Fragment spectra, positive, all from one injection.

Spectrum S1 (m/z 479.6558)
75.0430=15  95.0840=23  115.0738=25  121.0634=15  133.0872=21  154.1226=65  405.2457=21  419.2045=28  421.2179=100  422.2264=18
Low-mass fragments fit 154.1226 C9H16NO+. Formula: undetermined. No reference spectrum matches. RT = 321 s

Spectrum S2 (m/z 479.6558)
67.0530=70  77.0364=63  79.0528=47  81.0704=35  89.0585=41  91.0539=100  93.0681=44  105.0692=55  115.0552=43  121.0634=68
Low-mass fragments fit 91.0539 C7H7+, 81.0704 C6H9+. Possible markers: 91.0539 (benzyl or tropylium). Formula: undetermined. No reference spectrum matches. RT = 322 s

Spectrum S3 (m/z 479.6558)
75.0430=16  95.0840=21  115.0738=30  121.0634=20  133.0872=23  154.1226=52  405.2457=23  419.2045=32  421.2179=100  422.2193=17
Low-mass fragments fit 154.1226 C9H16NO+. Formula: undetermined. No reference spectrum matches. RT = 322 s

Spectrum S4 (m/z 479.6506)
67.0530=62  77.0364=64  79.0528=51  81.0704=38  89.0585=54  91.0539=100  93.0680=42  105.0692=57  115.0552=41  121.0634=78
Low-mass fragments fit 91.0539 C7H7+, 81.0704 C6H9+. Possible markers: 91.0539 (benzyl or tropylium). Formula: undetermined. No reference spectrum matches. RT = 322 s

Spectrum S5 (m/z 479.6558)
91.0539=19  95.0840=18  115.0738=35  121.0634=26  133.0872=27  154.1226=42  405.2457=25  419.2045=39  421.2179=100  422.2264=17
Low-mass fragments fit 154.1226 C9H16NO+, 91.0539 C7H7+. Possible markers: 91.0539 (benzyl or tropylium). Formula: undetermined. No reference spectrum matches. RT = 323 s

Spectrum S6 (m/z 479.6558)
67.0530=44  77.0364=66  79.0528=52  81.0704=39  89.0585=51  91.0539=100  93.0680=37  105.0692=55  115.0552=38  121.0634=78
Low-mass fragments fit 91.0539 C7H7+, 81.0704 C6H9+. Possible markers: 91.0539 (benzyl or tropylium). Formula: undetermined. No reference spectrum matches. RT = 323 s

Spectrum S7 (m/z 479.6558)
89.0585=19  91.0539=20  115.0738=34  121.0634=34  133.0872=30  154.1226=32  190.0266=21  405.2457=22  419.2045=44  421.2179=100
Low-mass fragments fit 154.1226 C9H16NO+, 91.0539 C7H7+. Possible markers: 91.0539 (benzyl or tropylium). Formula: undetermined. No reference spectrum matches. RT = 323 s

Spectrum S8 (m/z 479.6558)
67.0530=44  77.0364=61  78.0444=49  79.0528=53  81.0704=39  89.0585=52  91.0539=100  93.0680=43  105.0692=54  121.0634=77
Low-mass fragments fit 91.0539 C7H7+, 81.0704 C6H9+. Possible markers: 91.0539 (benzyl or tropylium). Formula: undetermined. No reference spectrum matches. RT = 323 s

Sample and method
Source given for the study: Water
Study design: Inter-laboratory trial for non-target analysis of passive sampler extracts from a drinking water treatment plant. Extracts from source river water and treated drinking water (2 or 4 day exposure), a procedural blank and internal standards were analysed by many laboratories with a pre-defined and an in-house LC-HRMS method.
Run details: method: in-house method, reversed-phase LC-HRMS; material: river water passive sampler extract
Keywords: Network
